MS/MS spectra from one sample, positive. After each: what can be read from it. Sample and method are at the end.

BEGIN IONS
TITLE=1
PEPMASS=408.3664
392.3440 14
391.3408 85 C22H47O5+ (loss of NH3)
390.3717 8
195.1217 100 C8H19O5+
177.1113 18
133.0855 57
89.0591 62
85.0998 7 C6H13+
71.0848 6 C5H11+
45.0329 9 C2H5O+
END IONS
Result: Tentatively 2-[2-[2-(2-tetradecoxyethoxy)ethoxy]ethoxy]ethanol, CCCCCCCCCCCCCCOCCOCCOCCOCCO or a related isomer (C22H46O5, [M+NH4]+). Class: Organooxygen compounds. Eluted at 11.3 min.
Candidates for C22H46O5 [M+NH4]+, with the chance of each: 2-[2-[2-(2-tetradecoxyethoxy)ethoxy]ethoxy]ethanol, CCCCCCCCCCCCCCOCCOCCOCCOCCO, p=0.67; other, p=0.33

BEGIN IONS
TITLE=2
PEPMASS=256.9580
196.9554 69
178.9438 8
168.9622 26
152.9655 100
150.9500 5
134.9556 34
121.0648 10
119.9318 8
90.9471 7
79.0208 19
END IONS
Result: Likely inorganic or metal-containing ion. Eluted at 17.9 min.

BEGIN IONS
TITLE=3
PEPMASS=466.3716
449.3446 23 C24H49O7+ (loss of NH3)
253.1269 30 C10H21O7+
207.1214 29 C9H19O5+
191.1281 14 C9H19O4+
133.0869 19
103.0745 39 C5H11O2+
103.0386 100 C4H7O3+
89.0596 25
87.0440 18 C4H7O2+
85.1007 13 C6H13+
END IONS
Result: Tentatively CCCCCCCCCCCCCCOCCOCCOCCOCCOCC(=O)O or a related isomer (C24H48O7, [M+NH4]+). Class: Carboxylic acids and derivatives. Eluted at 11.1 min.
Candidates for C24H48O7 [M+NH4]+, with the chance of each: CCCCCCCCCCCCCCOCCOCCOCCOCCOCC(=O)O, p=0.63; other, p=0.37

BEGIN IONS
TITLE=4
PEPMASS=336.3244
336.3243 100 precursor
319.2986 8 C22H39O+ (loss of NH3)
301.2823 5
282.2446 5
130.1582 11 C8H20N+
109.1002 7 C8H13+
97.1024 6
95.0862 15 C7H11+
83.0852 6 C6H11+
81.0709 9
END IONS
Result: Tentative composition C22H42NO+. Eluted at 11.7 min.

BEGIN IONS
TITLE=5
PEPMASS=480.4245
464.4006 13
463.3976 100 C26H55O6+ (loss of NH3)
283.1721 10
239.1472 54 C10H23O6+
177.1113 16
133.0852 69
89.0590 69
85.1004 12 C6H13+
71.0853 10 C5H11+
45.0335 8 C2H5O+
END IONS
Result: Tentatively 2-[2-[2-[2-(2-hexadecoxyethoxy)ethoxy]ethoxy]ethoxy]ethanol, CCCCCCCCCCCCCCCCOCCOCCOCCOCCOCCO or a related isomer (C26H54O6, [M+NH4]+). Class: Organooxygen compounds. Eluted at 12.0 min.
Candidates for C26H54O6 [M+NH4]+, with the chance of each: 2-[2-[2-[2-(2-hexadecoxyethoxy)ethoxy]ethoxy]ethoxy]ethanol, CCCCCCCCCCCCCCCCOCCOCCOCCOCCOCCO, p=0.66; other, p=0.34

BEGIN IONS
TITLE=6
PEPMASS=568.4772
568.4774 78 precursor
552.4538 27
551.4506 100 C30H63O8+ (loss of NH3)
357.3344 8
327.1998 20 C14H31O8+
313.3106 10
177.1116 21
133.0857 35
89.0591 61
85.1013 10 C6H13+
END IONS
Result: Tentatively CCCCCCCCCCCCCCCCOCCOCCOCCOCCOCCOCCOCCO or a related isomer (C30H62O8, [M+NH4]+). Class: Organooxygen compounds. Eluted at 12.0 min.
Candidates for C30H62O8 [M+NH4]+, with the chance of each: CCCCCCCCCCCCCCCCOCCOCCOCCOCCOCCOCCOCCO, p=0.66; other, p=0.34

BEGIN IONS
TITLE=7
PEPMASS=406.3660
406.3666 58 precursor
282.2415 21 C17H32NO2+
280.2615 3
277.2133 3
131.1616 5
130.1585 100 C8H20N+
95.0853 3
93.0705 3
81.0331 3
74.0966 2
END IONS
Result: Likely formula C26H47NO2 ([M+H]+, ion C26H48NO2+). Eluted at 11.4 min.
Candidates for C26H47NO2 [M+H]+, with the chance of each: CCCCCC=CC=CC(=O)CCCCCCCC(=O)N(CCCC)CCCC (in silico), p=0.10; other, p=0.90

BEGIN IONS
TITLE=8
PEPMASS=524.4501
524.4485 18 precursor
508.4273 31
507.4233 100 C28H59O7+ (loss of NH3)
313.3091 9
283.1736 41 C12H27O7+
177.1109 25
133.0858 43
89.0592 75
85.1008 13 C6H13+
71.0859 9 C5H11+
END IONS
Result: Tentatively CCCCCCCCCCCCCCCCOCCOCCOCCOCCOCCOCCO or a related isomer (C28H58O7, [M+NH4]+). Class: Organooxygen compounds. Eluted at 12.0 min.
Candidates for C28H58O7 [M+NH4]+, with the chance of each: CCCCCCCCCCCCCCCCOCCOCCOCCOCCOCCOCCO, p=0.55; other, p=0.45

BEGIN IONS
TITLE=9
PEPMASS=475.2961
475.2906 5 precursor
420.2398 6
420.2183 5
419.2335 25 C24H36O4P+ (loss of C4H8)
364.1743 6
363.1692 47 C20H28O4P+
307.1077 7 C16H20O4P+
252.0498 8
251.0454 100 C12H12O4P+
57.0691 8 C4H9+
END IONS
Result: Likely formula C28H43O4P ([M+H]+, ion C28H44O4P+). Class: Organic phosphoric acids and derivatives. Eluted at 12.6 min.
Candidates for C28H43O4P [M+H]+, with the chance of each: bis(2,4-ditert-butylphenyl) hydrogen phosphate, CC(C)(C)c1ccc(OP(=O)(O)Oc2ccc(C(C)(C)C)cc2C(C)(C)C)c(C(C)(C)C)c1, p=0.30; bis(2,6-ditert-butylphenyl) hydrogen phosphate, CC(C)(C)c1cccc(C(C)(C)C)c1OP(=O)(O)Oc1c(C(C)(C)C)cccc1C(C)(C)C, p=0.07; CC(C)(C)CC(C)(C)c1ccc(OP(=O)(O)Oc2ccc(C(C)(C)CC(C)(C)C)cc2)cc1, p=0.04; bis(3,5-ditert-butylphenyl) hydrogen phosphate, CC(C)(C)c1cc(OP(=O)(O)Oc2cc(C(C)(C)C)cc(C(C)(C)C)c2)cc(C(C)(C)C)c1, p=0.03; other, p=0.56

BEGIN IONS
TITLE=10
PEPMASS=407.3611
283.2809 15
282.2777 100 C18H36NO+
201.2022 4
200.1996 44 C12H26NO+
195.1210 2
130.1583 3
102.0903 2
95.0855 1
88.0755 3
83.0847 2
END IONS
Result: Likely formula C25H46N2O2 ([M+H]+, ion C25H47N2O2+). Eluted at 11.7 min.
Candidates for C25H46N2O2 [M+H]+, with the chance of each: CCCCCCCCCCCC(=O)N(C(=O)NC1CCCCC1)C1CCCCC1 (in silico), p=0.18; other, p=0.82

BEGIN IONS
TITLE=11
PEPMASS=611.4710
611.4711 53 precursor
415.2522 22 C18H39O10+
329.3039 23 C20H41O3+
285.2777 34 C18H37O2+
221.1375 18 C10H21O5+
177.1116 62 C8H17O4+
133.0855 100 C6H13O3+
117.0900 9 C6H13O2+
89.0593 76 C4H9O2+
85.1010 8 C6H13+
END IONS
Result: Likely CCCCCCCCCCCCCCOCCOCCOCCOCCOCCOCCOCCOCCOCCO or a close isomer (C32H66O10, [M+H]+). Class: Organooxygen compounds. Eluted at 11.2 min.
Candidates for C32H66O10 [M+H]+, with the chance of each: CCCCCCCCCCCCCCOCCOCCOCCOCCOCCOCCOCCOCCOCCO, p=0.72; other, p=0.28

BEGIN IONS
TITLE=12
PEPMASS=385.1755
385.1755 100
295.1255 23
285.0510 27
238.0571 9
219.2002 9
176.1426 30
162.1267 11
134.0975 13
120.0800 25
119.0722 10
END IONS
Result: Fragments with one fitting formula: 162.1267 C11H16N+, 120.0800 C8H10N+. Often a marker: 120.0800 (phenylalanine immonium); isomers are possible. Eluted at 11.7 min.

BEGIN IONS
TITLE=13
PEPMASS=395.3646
395.3654 100 precursor
159.1156 41 C12H15+
147.1155 19 C11H15+
145.0997 56 C11H13+
133.1006 25 C10H13+
131.0844 20 C10H11+
109.1019 16 C8H13+
105.0700 20 C8H9+
95.0852 30 C7H11+
81.0696 40 C6H9+
END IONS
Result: Likely formula C29H50O2 ([M+H-2H2O]+, ion C29H47+). Class: Steroids and steroid derivatives. Eluted at 12.8 min.

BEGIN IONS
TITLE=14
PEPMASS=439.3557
439.3544 100 precursor
239.1466 8
149.1336 5
149.0963 14 C10H13O+
137.1330 7 C10H17+
135.1167 6 C10H15+
133.0854 7
131.0844 6 C10H11+
121.0993 8
95.0863 10 C7H11+
END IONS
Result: Tentative composition C30H47O2+. Eluted at 12.2 min.

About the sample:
Source: Streptomyces sp. BRA-346
Acquired on: ESI-qQTOF Impact II
Treatment: procaine
Dose: 100 uM
Medium: A1 medium
Study: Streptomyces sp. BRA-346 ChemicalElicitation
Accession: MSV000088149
